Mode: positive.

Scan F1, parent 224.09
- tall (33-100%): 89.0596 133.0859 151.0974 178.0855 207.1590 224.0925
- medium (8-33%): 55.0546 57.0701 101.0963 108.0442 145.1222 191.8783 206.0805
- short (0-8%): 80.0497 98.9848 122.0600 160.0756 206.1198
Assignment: Low-mass fragments fit 133.0859 C6H13O3+, 122.0600 C7H8NO+, 108.0442 C6H6NO+, 101.0963 C6H13O+, 89.0596 C4H9O2+, 80.0497 C5H6N+, 57.0701 C4H9+, 55.0546 C4H7+. Observed at 295 s.

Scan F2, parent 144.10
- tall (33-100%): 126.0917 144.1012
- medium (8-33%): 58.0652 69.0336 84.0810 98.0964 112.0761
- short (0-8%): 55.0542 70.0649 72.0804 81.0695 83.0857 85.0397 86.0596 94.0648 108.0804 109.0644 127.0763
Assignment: Low-mass fragments fit 98.0964 C6H12N+, 69.0336 C4H5O+, 58.0652 C3H8N+. Observed at 296 s.

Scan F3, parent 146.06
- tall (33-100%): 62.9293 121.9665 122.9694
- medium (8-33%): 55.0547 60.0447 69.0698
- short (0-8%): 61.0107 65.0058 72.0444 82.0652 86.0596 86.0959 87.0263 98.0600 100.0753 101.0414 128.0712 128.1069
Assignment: Low-mass fragments fit 82.0652 C5H8N+, 69.0698 C5H9+, 55.0547 C4H7+. Observed at 296 s.

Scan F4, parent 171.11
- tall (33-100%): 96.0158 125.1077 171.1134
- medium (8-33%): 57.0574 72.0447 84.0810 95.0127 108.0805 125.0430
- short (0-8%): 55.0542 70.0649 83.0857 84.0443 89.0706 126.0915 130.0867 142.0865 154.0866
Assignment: Low-mass fragments fit 89.0706 C3H9N2O+. Observed at 297 s.

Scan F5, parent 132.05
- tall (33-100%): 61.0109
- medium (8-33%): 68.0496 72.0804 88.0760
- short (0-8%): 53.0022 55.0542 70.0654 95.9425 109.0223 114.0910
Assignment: Unknown. Observed at 297 s.

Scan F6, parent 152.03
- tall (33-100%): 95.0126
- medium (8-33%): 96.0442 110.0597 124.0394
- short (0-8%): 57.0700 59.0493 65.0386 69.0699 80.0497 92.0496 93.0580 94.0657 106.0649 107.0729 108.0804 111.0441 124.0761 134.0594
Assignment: Low-mass fragments fit 96.0442 C5H6NO+, 59.0493 C3H7O+. Observed at 298 s.

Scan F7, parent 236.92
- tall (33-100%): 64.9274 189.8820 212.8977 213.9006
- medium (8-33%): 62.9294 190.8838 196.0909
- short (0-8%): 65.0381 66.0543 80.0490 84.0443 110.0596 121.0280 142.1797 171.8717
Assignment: Reads as inorganic or metal-containing ion. Confidence 0.80. Observed at 299 s.

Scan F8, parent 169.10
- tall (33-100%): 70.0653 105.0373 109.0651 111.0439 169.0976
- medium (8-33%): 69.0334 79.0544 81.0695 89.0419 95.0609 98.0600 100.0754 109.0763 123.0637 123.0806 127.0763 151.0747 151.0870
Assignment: Low-mass fragments fit 81.0695 C6H9+, 79.0544 C6H7+. Observed at 299 s.

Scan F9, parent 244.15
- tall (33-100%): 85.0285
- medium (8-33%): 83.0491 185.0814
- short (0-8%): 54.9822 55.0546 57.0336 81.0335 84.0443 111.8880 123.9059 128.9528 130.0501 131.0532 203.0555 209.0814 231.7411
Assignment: Low-mass fragments fit 55.0546 C4H7+. Observed at 300 s.

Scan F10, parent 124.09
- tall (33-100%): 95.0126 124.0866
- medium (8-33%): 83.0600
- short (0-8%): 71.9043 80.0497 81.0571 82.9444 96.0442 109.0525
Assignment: Unknown. Observed at 301 s.

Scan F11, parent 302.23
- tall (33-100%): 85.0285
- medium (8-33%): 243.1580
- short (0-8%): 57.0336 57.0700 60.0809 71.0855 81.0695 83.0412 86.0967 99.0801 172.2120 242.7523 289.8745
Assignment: Low-mass fragments fit 86.0967 C5H12N+, 85.0285 C4H5O2+, 81.0695 C6H9+, 60.0809 C3H10N+. Observed at 301 s.

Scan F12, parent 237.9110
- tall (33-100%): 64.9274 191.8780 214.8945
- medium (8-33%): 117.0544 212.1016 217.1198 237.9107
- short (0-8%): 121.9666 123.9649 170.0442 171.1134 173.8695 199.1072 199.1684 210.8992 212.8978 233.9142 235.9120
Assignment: Reads as inorganic or metal-containing ion. A better scan would help confirm this. Confidence 0.72. Observed at 302 s.

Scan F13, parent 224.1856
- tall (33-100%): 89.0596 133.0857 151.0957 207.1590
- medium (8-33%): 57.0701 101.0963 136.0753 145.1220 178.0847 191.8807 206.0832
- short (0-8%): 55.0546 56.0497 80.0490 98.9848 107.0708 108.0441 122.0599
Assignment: Low-mass fragments fit 107.0708 C4H11O3+. Observed at 302 s.

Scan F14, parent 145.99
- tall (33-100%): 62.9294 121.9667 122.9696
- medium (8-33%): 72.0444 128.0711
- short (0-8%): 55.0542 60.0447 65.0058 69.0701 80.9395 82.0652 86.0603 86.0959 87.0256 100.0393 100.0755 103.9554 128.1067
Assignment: Reads as inorganic or metal-containing ion. Confidence 0.80. Observed at 304 s.

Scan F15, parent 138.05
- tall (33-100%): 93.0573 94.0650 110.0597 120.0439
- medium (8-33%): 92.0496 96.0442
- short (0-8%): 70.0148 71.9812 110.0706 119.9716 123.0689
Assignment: No confident match or formula. Observed at 304 s.

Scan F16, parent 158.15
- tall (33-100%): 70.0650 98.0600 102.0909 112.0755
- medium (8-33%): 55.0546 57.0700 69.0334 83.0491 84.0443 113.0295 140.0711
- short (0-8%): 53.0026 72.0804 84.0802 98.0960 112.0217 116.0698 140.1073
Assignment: Unassigned. Observed at 305 s.

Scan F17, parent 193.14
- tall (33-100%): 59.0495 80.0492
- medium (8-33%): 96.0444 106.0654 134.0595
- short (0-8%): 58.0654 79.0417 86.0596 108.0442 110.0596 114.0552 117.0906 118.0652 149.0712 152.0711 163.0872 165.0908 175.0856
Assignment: No confident match or formula. Observed at 305 s.

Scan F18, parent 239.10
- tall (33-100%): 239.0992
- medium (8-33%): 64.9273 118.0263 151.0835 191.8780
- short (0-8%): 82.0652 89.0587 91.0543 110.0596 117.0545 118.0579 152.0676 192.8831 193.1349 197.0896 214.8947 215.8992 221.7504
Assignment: Low-mass fragments fit 117.0545 C5H9O3+, 110.0596 C6H8NO+, 82.0652 C5H8N+. Observed at 306 s.

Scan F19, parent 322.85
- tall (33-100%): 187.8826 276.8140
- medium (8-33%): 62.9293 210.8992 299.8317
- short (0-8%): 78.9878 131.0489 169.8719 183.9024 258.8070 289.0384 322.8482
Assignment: Reads as inorganic or metal-containing ion. Confidence 0.80. Observed at 306 s.

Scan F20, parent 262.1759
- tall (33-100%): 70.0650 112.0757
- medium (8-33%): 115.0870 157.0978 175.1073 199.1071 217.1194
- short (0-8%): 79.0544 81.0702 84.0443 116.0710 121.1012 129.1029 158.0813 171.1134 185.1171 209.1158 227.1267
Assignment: Low-mass fragments fit 115.0870 C5H11N2O+, 112.0757 C6H10NO+, 70.0650 C4H8N+. Observed at 308 s.

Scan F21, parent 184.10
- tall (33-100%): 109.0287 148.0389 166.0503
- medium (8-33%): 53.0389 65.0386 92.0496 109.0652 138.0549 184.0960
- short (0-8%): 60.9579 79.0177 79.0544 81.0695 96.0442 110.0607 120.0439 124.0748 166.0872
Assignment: No annotation. Observed at 308 s.

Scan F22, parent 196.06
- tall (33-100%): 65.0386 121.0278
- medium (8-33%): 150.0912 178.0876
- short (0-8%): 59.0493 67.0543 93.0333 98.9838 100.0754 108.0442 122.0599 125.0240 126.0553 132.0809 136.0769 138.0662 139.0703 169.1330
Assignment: Low-mass fragments fit 93.0333 C6H5O+, 65.0386 C5H5+. Observed at 308 s.

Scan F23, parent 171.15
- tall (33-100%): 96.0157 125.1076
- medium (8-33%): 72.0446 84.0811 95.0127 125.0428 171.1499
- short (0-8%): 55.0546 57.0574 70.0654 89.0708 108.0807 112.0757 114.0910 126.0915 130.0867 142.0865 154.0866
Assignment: Low-mass fragments fit 125.1076 C7H13N2+, 89.0708 C3H9N2O+, 84.0811 C5H10N+, 72.0446 C3H6NO+. Observed at 309 s.

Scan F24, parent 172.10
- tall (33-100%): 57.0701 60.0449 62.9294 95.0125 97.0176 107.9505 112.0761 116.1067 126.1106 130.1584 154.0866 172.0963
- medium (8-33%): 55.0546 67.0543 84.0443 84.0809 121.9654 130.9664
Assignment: Unknown. Observed at 309 s.

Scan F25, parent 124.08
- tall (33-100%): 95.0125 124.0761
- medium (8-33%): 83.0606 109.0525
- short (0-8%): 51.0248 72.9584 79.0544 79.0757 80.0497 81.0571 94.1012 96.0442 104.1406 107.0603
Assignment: No confident match or formula. Observed at 309 s.

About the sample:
Organism: Homo sapiens
Instrument: Q Exactive
Preparation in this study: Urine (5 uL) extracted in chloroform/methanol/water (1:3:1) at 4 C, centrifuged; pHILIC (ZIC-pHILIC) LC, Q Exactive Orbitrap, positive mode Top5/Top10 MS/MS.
Method: pHILIC, Q Exactive, positive mode MS/MS
Clinical group: resistant hypertension patients
Material: urine
Smoking: Smoker
Extract: chloroform/methanol/water (1:3:1)
Title: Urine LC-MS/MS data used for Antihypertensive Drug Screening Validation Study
